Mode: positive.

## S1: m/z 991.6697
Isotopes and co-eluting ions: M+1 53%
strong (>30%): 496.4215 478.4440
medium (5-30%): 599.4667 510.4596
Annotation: A weak lead: LPC 16:0, C24H50NO7P, [2M+H]+. Another ion of the same compound would help confirm this. RT 5380 s. Energy setting: 35.

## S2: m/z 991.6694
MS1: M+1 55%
strong (>30%): 496.3932 478.4158
medium (5-30%): 510.4908 599.5591 [C37H75O5+]
Annotation: A weak lead: LPC 16:0, C24H50NO7P, [2M+H]+. Another ion of the same compound would help confirm this. RT 5382 s. Energy setting: 35.

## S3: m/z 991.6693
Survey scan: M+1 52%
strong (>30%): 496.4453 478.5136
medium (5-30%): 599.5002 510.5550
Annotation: Tentative composition C48H101N2O14P2+. Another ion of the same compound would help confirm this. RT 5378 s. Energy setting: 35.

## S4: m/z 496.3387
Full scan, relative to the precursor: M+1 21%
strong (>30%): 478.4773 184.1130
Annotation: Tentative composition C24H51NO7P+. This scan alone may not settle the call. Some main peaks are unassigned, so the spectrum may be mixed. RT 5380 s. Energy setting: 35.

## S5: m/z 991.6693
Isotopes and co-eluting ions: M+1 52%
strong (>30%): 496.4182 478.4593
medium (5-30%): 497.4620 599.3910 [C29H60O10P+] 510.4366 479.5018
Annotation: A weak lead: LPC 16:0, C24H50NO7P, [2M+H]+. Another ion of the same compound would help confirm this. RT 5379 s. Energy setting: 35.

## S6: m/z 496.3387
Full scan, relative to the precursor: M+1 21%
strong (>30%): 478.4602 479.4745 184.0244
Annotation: Tentative composition C24H51NO7P+. This scan alone may not settle the call. Some main peaks are unassigned, so the spectrum may be mixed. RT 5380 s. Energy setting: 35.

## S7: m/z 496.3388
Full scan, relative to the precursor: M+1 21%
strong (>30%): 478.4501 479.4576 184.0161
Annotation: Tentative composition C24H51NO7P+. This scan alone may not settle the call. Some main peaks are unassigned, so the spectrum may be mixed. RT 5382 s. Energy setting: 35.

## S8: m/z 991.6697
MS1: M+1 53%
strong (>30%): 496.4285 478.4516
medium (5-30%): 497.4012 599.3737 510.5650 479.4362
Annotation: A weak lead: LPC 16:0, C24H50NO7P, [2M+H]+. Another ion of the same compound would help confirm this. RT 5381 s. Energy setting: 35.

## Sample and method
Listed for the study as a whole: Petroselinum crispum, blank sample
MS platform: LTQ-FT (Thermo Fisher Scientific)
Sample metadata: organism: Petroselinum crispum; cultivar: Paramount; tissue: root
Data set: LC-MS analysis of parsley
